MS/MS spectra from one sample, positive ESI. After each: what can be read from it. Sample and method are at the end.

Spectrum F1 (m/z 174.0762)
Large (above 15% of base peak) | 58.0656 [C3H8N+], 59.0734, 60.0812 [C3H10N+], 87.0441 [C4H7O2+ (C3H5NO2 lost)]
Small (below 15%) | 69.0702 [C5H9+], 71.0607, 86.0602 [C4H8NO+ (C3H4O3 lost)], 104.0705 [C4H10NO2+ (C3H2O2 lost)], 114.0550 [C5H8NO2+ (C2H4O2 lost)], 128.0705 [C6H10NO2+ (CH2O2 lost)]
ID: [M]+ of C7H12NO4; best candidate, uncertain: [(Z)-1,2-dicarboxyethenyl]-trimethylazanium, C[N+](C)(C)C(=CC(=O)O)C(=O)O. Confidence 0.65. tR 0.4 min.
Candidates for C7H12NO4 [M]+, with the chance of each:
[(Z)-1,2-dicarboxyethenyl]-trimethylazanium, C[N+](C)(C)C(=CC(=O)O)C(=O)O: 0.65
none of these: 0.35

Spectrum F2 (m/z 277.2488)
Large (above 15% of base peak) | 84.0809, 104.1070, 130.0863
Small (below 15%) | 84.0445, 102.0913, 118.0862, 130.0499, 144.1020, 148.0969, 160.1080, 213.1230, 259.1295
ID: Formula candidates: C14H33N2O3+ 0.35. Low-mass fragments fit 148.0969 C6H14NO3+, 118.0862 C5H12NO2+, 104.1070 C5H14NO+, 102.0913 C5H12NO+. Often a marker: 104.1070 (choline); isomers are possible. tR 0.4 min.

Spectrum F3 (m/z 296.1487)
Large (above 15% of base peak) | 85.0285 [C4H5O2+], 120.0808 [C8H10N+], 296.1488 [C15H22NO5+ precursor]
Small (below 15%) | 60.0812 [C3H10N+], 70.0654 [C4H8N+], 84.0809 [C5H10N+], 85.0840, 107.0491 [C7H7O+], 121.0841, 135.0439 [C8H7O2+], 144.1017 [C7H14NO2+], 149.0594 [C9H9O2+], 162.1120 [C7H16NO3+], 165.0373, 191.0705 [C11H11O3+], 206.1368, 219.0647 [C12H11O4+ (C3H11NO lost)], 237.0743
ID: Tentative composition C15H22NO5+. Confidence 0.54. tR 0.6 min.

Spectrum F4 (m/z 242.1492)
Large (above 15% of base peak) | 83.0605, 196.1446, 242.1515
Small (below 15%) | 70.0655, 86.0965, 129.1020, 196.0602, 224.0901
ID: Formula candidates: C11H20N3O3+ 0.66. If right, neutral C11H19N3O3, [M+H]+. Assuming C11H20N3O3+: fragments: 196.1446 C10H18N3O+, 129.1020 C6H13N2O+, 86.0965 C5H12N+, 83.0605 C4H7N2+, 70.0655 C4H8N+. Mass differences fit CH2O2 to 196.1446. tR 0.6 min.

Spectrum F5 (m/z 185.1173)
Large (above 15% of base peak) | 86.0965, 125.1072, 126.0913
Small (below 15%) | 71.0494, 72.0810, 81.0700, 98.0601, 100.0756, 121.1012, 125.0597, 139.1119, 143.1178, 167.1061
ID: Low-mass fragments fit 143.1178 C7H15N2O+, 139.1119 C9H15O+, 126.0913 C7H12NO+, 125.1072 C7H13N2+, 81.0700 C6H9+, 71.0494 C4H7O+. tR 0.6 min.

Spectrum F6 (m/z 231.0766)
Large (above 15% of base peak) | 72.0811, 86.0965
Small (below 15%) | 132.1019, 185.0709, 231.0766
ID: No annotation. tR 0.7 min.

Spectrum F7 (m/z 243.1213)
Large (above 15% of base peak) | 84.0445 [C4H6NO+], 86.0965 [C5H12N+], 132.1018, 197.1283, 197.1647, 243.1184
Small (below 15%) | 126.0914 [C7H12NO+], 129.0657, 141.0656, 151.0754, 225.1232
ID: Tentative composition C11H16N4NaO+. This ion alone may not settle the call. Confidence 0.78. tR 0.8 min.

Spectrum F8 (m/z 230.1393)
Large (above 15% of base peak) | 70.0654 [C4H8N+], 86.0965 [C5H12N+], 87.0998, 107.0855 [C8H11+], 116.0706 [C5H10NO2+], 117.0740, 152.1070 [C9H14NO+ (C2H6O3 lost)], 180.1017 [C10H14NO2+ (CH6O2 lost)], 212.1281 [C11H18NO3+ (H2O lost)], 230.1385 [C11H20NO4+ precursor]
Small (below 15%) | 71.0687, 74.0239 [C2H4NO2+], 84.0809 [C5H10N+], 130.0863 [C6H12NO2+], 135.0801 [C9H11O+ (C2H9NO3 lost)], 136.0758 [C8H10NO+ (C3H10O3 lost)], 153.0910 [C9H13O2+ (C2H7NO2 lost)], 167.1066 [C10H15O2+ (CH5NO2 lost)]
ID: Likely formula C11H19NO4 ([M+H]+, ion C11H20NO4+). Confidence 0.83. tR 0.9 min.

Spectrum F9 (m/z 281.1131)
Large (above 15% of base peak) | 88.0393 [C3H6NO2+], 120.0807 [C8H10N+], 136.0617, 162.0408, 166.0862 [C9H12NO2+], 175.0866 [C10H11N2O+], 200.0704 [C12H10NO2+ (CH7NO3 lost)], 235.1078 [C12H15N2O3+ (CH2O2 lost)], 246.0763 [C13H12NO4+ (H2O + NH3 lost)]
Small (below 15%) | 72.0810 [C4H10N+], 91.0542 [C7H7+], 130.0651 [C9H8N+], 136.0752 [C8H10NO+], 172.0756 [C11H10NO+], 178.0861 [C10H12NO2+], 182.0600 [C12H8NO+ (CH9NO4 lost)], 217.0970 [C12H13N2O2+ (CH2O2 + H2O lost)], 221.0934
ID: [M+H]+ of C13H16N2O5; probably Asp-Phe, NC(CC(=O)O)C(=O)NC(Cc1ccccc1)C(=O)O or a near isomer. Likely class: Carboxylic acids and derivatives. Confidence 0.76. tR 1.0 min.
Candidates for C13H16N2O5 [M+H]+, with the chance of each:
Asp-Phe, NC(CC(=O)O)C(=O)NC(Cc1ccccc1)C(=O)O: 0.76
none of these: 0.24

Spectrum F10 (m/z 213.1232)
Large (above 15% of base peak) | 70.0654 [C4H8N+], 93.0698 [C7H9+], 105.0698 [C8H9+], 107.0855 [C8H11+], 116.0705 [C5H10NO2+ (C5H7NO lost)], 119.0855 [C9H11+ (CH6N2O3 lost)], 121.1011, 131.0854, 147.0803, 149.0961, 159.0802, 165.0910, 167.1064, 177.0909, 195.1013
Small (below 15%) | 86.0965 [C5H12N+], 111.0805 [C7H11O+], 135.0803 [C9H11O+ (CH6N2O2 lost)]
ID: Likely formula C10H16N2O3 ([M+H]+, ion C10H17N2O3+). Confidence 0.77. tR 1.1 min.
Candidates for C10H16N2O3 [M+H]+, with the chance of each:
Pro-Pro, O=C(O)C1CCCN1C(=O)C1CCCN1: 0.42
none of these: 0.58

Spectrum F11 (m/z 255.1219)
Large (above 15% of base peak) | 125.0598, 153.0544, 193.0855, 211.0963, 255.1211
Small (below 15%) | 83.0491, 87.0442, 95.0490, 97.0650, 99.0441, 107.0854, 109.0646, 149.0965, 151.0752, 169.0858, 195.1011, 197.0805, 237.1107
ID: Mass differences fit H2O to 237.1107, C2H4O2 to 195.1011, C6H10O4 to 109.0646. Low-mass fragments fit 153.0544 C8H9O3+, 149.0965 C10H13O+, 125.0598 C7H9O2+, 109.0646 C7H9O+, 107.0854 C8H11+, 99.0441 C5H7O2+, 97.0650 C6H9O+, 95.0490 C6H7O+, 87.0442 C4H7O2+, 83.0491 C5H7O+. tR 1.2 min.

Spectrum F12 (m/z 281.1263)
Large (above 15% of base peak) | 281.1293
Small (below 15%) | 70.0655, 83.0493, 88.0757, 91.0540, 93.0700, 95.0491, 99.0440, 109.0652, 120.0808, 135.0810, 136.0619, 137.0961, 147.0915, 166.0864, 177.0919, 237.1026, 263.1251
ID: Low-mass fragments fit 166.0864 C9H12NO2+, 147.0915 C9H11N2+, 137.0961 C9H13O+, 136.0619 C5H6N5+, 120.0808 C8H10N+, 109.0652 C7H9O+, 99.0440 C5H7O2+, 95.0491 C6H7O+, 93.0700 C7H9+, 91.0540 C7H7+, 88.0757 C4H10NO+, 83.0493 C5H7O+, 70.0655 C4H8N+. Often a marker: 136.0619 (protonated adenine), 120.0808 (phenylalanine immonium), 91.0540 (benzyl or tropylium); isomers are possible. tR 1.4 min.

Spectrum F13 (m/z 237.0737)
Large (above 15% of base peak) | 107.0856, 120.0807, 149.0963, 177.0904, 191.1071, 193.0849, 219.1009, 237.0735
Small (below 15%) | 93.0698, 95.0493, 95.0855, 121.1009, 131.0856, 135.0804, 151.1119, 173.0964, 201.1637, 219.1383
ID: Mass differences fit CO2 to 193.0849. Low-mass fragments fit 135.0804 C9H11O+, 107.0856 C8H11+, 95.0855 C7H11+, 95.0493 C6H7O+, 93.0698 C7H9+. tR 1.4 min.

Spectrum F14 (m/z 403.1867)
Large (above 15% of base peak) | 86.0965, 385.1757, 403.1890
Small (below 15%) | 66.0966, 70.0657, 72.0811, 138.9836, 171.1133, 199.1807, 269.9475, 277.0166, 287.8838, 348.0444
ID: Formula candidates: C21H27N2O6+ 0.88. If right, neutral C21H26N2O6, [M+H]+. Assuming C21H27N2O6+: main product ions: 385.1757 C21H25N2O5+, 171.1133 C8H15N2O2+, 86.0965 C5H12N+, 72.0811 C4H10N+, 70.0657 C4H8N+. Mass differences fit H2O to 385.1757. tR 1.6 min.

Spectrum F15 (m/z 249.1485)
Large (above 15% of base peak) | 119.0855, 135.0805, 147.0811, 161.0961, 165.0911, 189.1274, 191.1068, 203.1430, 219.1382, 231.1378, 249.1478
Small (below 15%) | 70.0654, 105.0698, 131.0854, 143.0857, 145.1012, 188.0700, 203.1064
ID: Mass differences fit H2O to 231.1378, CH2O to 219.1382, CH2O2 to 203.1430, C2H4O2 to 189.1274. Low-mass fragments fit 165.0911 C10H13O2+, 143.0857 C11H11+, 135.0805 C9H11O+, 119.0855 C9H11+, 105.0698 C8H9+, 70.0654 C4H8N+. Often a marker: 70.0654 (proline immonium); isomers are possible. tR 1.7 min.

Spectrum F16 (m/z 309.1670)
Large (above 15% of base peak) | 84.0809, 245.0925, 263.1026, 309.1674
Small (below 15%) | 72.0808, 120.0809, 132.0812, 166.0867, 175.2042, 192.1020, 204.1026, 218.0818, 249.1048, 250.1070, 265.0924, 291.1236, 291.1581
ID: Low-mass fragments fit 120.0809 C8H10N+, 84.0809 C5H10N+. Often a marker: 84.0809 (lysine or pipecolate immonium); isomers are possible. tR 1.7 min.

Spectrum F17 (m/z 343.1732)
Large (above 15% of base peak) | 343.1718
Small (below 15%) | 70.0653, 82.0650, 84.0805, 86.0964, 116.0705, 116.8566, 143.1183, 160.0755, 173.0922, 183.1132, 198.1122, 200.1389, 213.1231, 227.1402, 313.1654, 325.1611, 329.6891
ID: Formula candidates: C13H23N6O5+ 0.40. Low-mass fragments fit 173.0922 C7H13N2O3+, 143.1183 C7H15N2O+, 116.0705 C5H10NO2+, 86.0964 C5H12N+, 84.0805 C5H10N+, 82.0650 C5H8N+, 70.0653 C4H8N+. Often a marker: 86.0964 (leucine or isoleucine immonium), 84.0805 (lysine or pipecolate immonium), 70.0653 (proline immonium); isomers are possible. tR 1.7 min.

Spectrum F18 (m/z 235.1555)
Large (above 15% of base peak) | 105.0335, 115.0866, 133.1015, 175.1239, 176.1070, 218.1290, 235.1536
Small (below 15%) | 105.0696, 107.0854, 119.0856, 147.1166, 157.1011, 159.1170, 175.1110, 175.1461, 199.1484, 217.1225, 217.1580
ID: Mass differences fit NH3 to 218.1290. Low-mass fragments fit 115.0866 C5H11N2O+. tR 1.8 min.

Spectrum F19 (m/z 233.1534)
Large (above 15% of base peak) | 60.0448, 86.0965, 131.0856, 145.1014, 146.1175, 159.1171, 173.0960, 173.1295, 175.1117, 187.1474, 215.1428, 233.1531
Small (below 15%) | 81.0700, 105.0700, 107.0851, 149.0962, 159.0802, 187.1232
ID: Mass differences fit H2O to 215.1428, CH2O2 to 187.1474. Low-mass fragments fit 149.0962 C10H13O+, 107.0851 C8H11+, 105.0700 C8H9+, 86.0965 C5H12N+, 81.0700 C6H9+. Often a marker: 86.0965 (leucine or isoleucine immonium); isomers are possible. tR 1.8 min.

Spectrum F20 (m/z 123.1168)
Large (above 15% of base peak) | 67.0546 [C5H7+ (C4H8 lost)], 81.0700 [C6H9+ (C3H6 lost)], 95.0491, 95.0855 [C7H11+ (C2H4 lost)], 123.1167
Small (below 15%) | 57.0704 [C4H9+ (C5H6 lost)], 79.0544 [C6H7+ (C3H8 lost)], 93.0699 [C7H9+ (C2H6 lost)]
ID: Composition C9H15+; not identified further. Confidence 0.98. tR 2.0 min.

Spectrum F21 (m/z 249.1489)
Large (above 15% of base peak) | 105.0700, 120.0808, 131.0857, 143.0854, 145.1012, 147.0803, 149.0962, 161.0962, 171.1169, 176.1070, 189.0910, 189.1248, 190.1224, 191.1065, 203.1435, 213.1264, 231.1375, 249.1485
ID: Mass differences fit H2O to 231.1375, CH2O2 to 203.1435. Low-mass fragments fit 171.1169 C13H15+, 149.0962 C10H13O+, 143.0854 C11H11+, 105.0700 C8H9+. tR 2.1 min.

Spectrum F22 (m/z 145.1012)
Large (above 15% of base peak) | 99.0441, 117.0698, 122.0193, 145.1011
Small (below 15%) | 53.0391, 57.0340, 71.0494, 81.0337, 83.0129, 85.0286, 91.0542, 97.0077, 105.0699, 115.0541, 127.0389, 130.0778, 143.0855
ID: Tentative composition C11H13+. tR 2.1 min.

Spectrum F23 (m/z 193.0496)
Large (above 15% of base peak) | 91.0543 [C7H7+], 119.0492 [C8H7O+ (C2H2O3 lost)], 133.1011, 135.0804, 147.0441 [C9H7O2+ (CH2O2 lost)], 193.0488 [C10H9O4+ precursor]
Small (below 15%) | 81.0701, 93.0700 [C7H9+ (C3O4 lost)], 95.0492 [C6H7O+ (C4H2O3 lost)], 105.0699 [C8H9+ (C2O4 lost)], 107.0856, 119.0855, 133.0648, 137.0596 [C8H9O2+ (C2O2 lost)], 147.0804, 147.1168, 151.1118, 175.1116
ID: Likely formula C10H8O4 ([M+H]+, ion C10H9O4+). Confidence 0.75. tR 2.3 min.
Candidates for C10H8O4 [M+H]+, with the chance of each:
4-Methylesculetin, Cc1cc(=O)oc2cc(O)c(O)cc12: 0.08
4-Methyldaphnetin, Cc1cc(=O)oc2c(O)c(O)ccc12: 0.05
none of these: 0.87

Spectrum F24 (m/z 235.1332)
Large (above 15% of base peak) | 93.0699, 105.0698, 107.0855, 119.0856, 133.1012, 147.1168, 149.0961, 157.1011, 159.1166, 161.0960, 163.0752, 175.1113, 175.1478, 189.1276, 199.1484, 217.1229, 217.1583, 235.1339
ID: Mass differences fit H2O to 217.1229, CH2O2 to 189.1276, C2H4O2 to 175.1113. Low-mass fragments fit 157.1011 C12H13+, 149.0961 C10H13O+, 119.0856 C9H11+, 107.0855 C8H11+, 105.0698 C8H9+, 93.0699 C7H9+. tR 2.3 min.

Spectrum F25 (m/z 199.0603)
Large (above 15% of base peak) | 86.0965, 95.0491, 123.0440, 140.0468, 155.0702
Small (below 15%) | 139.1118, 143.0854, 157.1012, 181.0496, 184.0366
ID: Mass differences fit CO2 to 155.0702. Low-mass fragments fit 155.0702 C8H11O3+, 123.0440 C7H7O2+, 95.0491 C6H7O+. tR 2.4 min.

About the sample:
Source given for the study: environmental samples
Acquired on: Q Exactive
Sample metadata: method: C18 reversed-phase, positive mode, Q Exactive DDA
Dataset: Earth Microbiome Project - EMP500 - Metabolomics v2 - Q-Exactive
